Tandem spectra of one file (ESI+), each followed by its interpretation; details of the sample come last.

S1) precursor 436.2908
strong (>30%): 81.0707 [C6H9+] 93.0705 [C7H9+] 95.0861 [C7H11+] 105.0702 [C8H9+] 107.0860 [C8H11+] 109.1016 [C8H13+] 119.0860 [C9H11+] 121.1015 [C9H13+] 135.1170 [C10H15+] 203.1799 [C15H23+] 221.1901 [C15H25O+] 392.1400
medium (5-30%): 55.0551 [C4H7+] 67.0552 [C5H7+] 69.0344 [C4H5O+] 69.0707 [C5H9+] 71.0500 [C4H7O+] 79.0550 [C6H7+] 85.0291 [C4H5O2+] 91.0550 [C7H7+] 123.1172 [C9H15+] 127.1119 [C8H15O+] 133.1014 [C10H13+] 143.1069 [C8H15O2+] 147.1170 [C11H15+] 161.1327 [C12H17+] 167.1068 [C10H15O2+] 350.1317
Call: Likely formula C21H38O8 ([M+NH4]+, ion C21H42NO8+). Estimated probability 0.96. Energy setting: 27.5.

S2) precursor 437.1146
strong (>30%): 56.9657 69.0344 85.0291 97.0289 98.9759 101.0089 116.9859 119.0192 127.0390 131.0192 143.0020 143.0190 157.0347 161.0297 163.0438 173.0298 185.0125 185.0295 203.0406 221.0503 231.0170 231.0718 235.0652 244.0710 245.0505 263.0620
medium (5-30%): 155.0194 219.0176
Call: Fragments with one fitting formula: 97.0289 C5H5O2+, 85.0291 C4H5O2+, 69.0344 C4H5O+. No formula scored well. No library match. Energy setting: 27.5.

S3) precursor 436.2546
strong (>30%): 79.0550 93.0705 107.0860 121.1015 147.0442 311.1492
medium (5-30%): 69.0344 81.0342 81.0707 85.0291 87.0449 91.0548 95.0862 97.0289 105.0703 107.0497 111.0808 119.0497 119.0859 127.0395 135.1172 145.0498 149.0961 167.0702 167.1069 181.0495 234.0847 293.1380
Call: Fragments with one fitting formula: 135.1172 C10H15+, 127.0395 C6H7O3+, 121.1015 C9H13+, 119.0859 C9H11+, 111.0808 C7H11O+, 107.0860 C8H11+, 107.0497 C7H7O+, 105.0703 C8H9+, 97.0289 C5H5O2+, 95.0862 C7H11+, 93.0705 C7H9+, 91.0548 C7H7+, 87.0449 C4H7O2+, 85.0291 C4H5O2+, 81.0707 C6H9+, 81.0342 C5H5O+, 79.0550 C6H7+. No formula scored well. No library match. Energy setting: 27.5.

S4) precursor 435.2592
strong (>30%): 127.1120 [C8H15O+] 151.1118 [C10H15O+] 237.1850 [C15H25O2+] 303.0500
medium (5-30%): 69.0344 [C4H5O+] 71.0499 [C4H7O+] 73.0291 [C3H5O2+] 81.0706 [C6H9+] 91.0546 [C7H7+] 93.0705 [C7H9+] 95.0862 [C7H11+] 105.0703 [C8H9+] 107.0860 [C8H11+] 109.0655 [C7H9O+] 109.1018 [C8H13+] 123.1171 [C9H15+] 133.1014 [C10H13+] 143.1066 [C8H15O2+] 145.1012 [C11H13+] 155.1068 [C9H15O2+] 201.1639 [C15H21+] 219.1746 [C15H23O+]
weak (<5%): 95.0496 [C6H7O+] 119.0856 [C9H11+] 121.1016 [C9H13+] 125.0965 [C8H13O+] 229.0497 255.1957 [C15H27O3+]
Call: Likely formula C21H38O9 ([M+H]+, ion C21H39O9+). Estimated probability 0.90. Energy setting: 27.5.

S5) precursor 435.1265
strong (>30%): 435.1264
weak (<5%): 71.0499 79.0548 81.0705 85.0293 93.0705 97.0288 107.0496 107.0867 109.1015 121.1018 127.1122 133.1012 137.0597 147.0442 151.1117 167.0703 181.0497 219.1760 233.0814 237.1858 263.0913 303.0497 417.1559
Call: Fragments with one fitting formula: 133.1012 C10H13+, 127.1122 C8H15O+, 121.1018 C9H13+, 109.1015 C8H13+, 107.0496 C7H7O+, 97.0288 C5H5O2+, 93.0705 C7H9+, 85.0293 C4H5O2+, 81.0705 C6H9+, 79.0548 C6H7+, 71.0499 C4H7O+. Tentative formulas, best first: C16H28KO11+ (score 0.13, explains 90%). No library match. Energy setting: 27.5.

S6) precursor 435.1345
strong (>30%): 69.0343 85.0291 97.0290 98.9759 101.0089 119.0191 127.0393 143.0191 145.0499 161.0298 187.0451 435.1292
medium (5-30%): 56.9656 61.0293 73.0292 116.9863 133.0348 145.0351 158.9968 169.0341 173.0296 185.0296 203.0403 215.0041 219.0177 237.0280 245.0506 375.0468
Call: Fragments with one fitting formula: 127.0393 C6H7O3+, 97.0290 C5H5O2+, 85.0291 C4H5O2+, 73.0292 C3H5O2+, 69.0343 C4H5O+. No formula scored well. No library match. Energy setting: 27.5.

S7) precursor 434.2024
strong (>30%): 121.0287 [C7H5O2+] 127.0393 [C6H7O3+] 131.0493 [C9H7O+] 163.0755 [C10H11O2+] 255.1228 [C13H19O5+]
medium (5-30%): 57.0344 [C3H5O+] 69.0343 [C4H5O+] 81.0341 [C5H5O+] 85.0291 [C4H5O2+] 91.0550 [C7H7+] 97.0291 [C5H5O2+] 99.0444 [C5H7O2+] 103.0547 [C8H7+] 109.0288 [C6H5O2+] 119.0494 [C8H7O+] 123.0445 [C7H7O2+] 128.0426 137.0600 [C8H9O2+] 138.0678 [C8H10O2+•] 139.0390 [C7H7O3+] 148.0520 [C9H8O2+•] 151.0750 [C9H11O2+] 166.0628 [C9H10O3+•] 166.0857 [C9H12NO2+] 181.0859 [C10H13O3+] 237.1122 [C13H17O4+] 265.0706 283.0813
Call: Tentatively COc1cc(C=CCO)ccc1OC(CO)COC1OC(CO)C(O)C(O)C1O or a related isomer (C19H28O10, [M+NH4]+). Estimated probability 0.52. Energy setting: 27.5.
Chance of each structure for C19H28O10 [M+NH4]+: COc1cc(C=CCO)ccc1OC(CO)COC1OC(CO)C(O)C(O)C1O: 28% | COc1cc(C=CCOC(CO)COC2OC(CO)C(O)C(O)C2O)ccc1O: 13% | not listed: 59%

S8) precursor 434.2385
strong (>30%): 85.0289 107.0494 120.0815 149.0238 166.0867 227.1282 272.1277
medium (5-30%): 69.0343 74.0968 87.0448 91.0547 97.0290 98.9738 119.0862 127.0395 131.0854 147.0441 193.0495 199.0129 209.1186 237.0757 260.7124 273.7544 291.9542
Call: Fragments with one fitting formula: 131.0854 C10H11+, 127.0395 C6H7O3+, 120.0815 C8H10N+, 119.0862 C9H11+, 107.0494 C7H7O+, 97.0290 C5H5O2+, 91.0547 C7H7+, 87.0448 C4H7O2+, 85.0289 C4H5O2+, 74.0968 C4H12N+, 69.0343 C4H5O+. No formula scored well. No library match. Energy setting: 27.5.

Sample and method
Species named by the depositors: Salix chienii
Acquired on: Q Exactive
Study: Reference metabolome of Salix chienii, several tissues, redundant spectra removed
